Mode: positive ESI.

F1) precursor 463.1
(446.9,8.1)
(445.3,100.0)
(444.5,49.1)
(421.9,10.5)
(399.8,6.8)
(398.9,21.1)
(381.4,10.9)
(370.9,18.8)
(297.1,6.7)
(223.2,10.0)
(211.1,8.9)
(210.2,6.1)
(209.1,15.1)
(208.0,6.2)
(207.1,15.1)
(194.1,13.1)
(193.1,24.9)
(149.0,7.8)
Tentative composition C23H22F3N2O3S+. This spectrum alone may not be enough to confirm it. Observed at 2644 s. Energy setting: 35.

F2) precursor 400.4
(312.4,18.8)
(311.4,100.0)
Tentative composition C24H50NO3+. This spectrum alone may not be enough to confirm it. (p = 0.77). Observed at 2648 s. Energy setting: 35.
Chance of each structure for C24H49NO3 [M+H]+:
- 0.13 N,N-bis(2-hydroxypropyl)octadecanamide, CCCCCCCCCCCCCCCCCC(=O)N(CC(C)O)CC(C)O
- 0.87 not listed

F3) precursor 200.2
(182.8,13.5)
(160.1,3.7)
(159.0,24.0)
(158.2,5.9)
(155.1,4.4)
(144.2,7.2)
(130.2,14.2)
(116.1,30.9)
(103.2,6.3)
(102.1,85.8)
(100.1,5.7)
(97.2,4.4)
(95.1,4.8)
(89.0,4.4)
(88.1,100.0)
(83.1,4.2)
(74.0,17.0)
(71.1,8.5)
Tentative composition C12H26NO+. This spectrum alone may not be enough to confirm it. Observed at 2650 s. Energy setting: 35.

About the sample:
Listed for the study as a whole: Physcomitrium patens, blank sample
Acquired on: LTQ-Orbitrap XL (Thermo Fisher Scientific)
Sample: tissue: gametophore; treatment: 14C treatment; strain: Gransden
Dataset: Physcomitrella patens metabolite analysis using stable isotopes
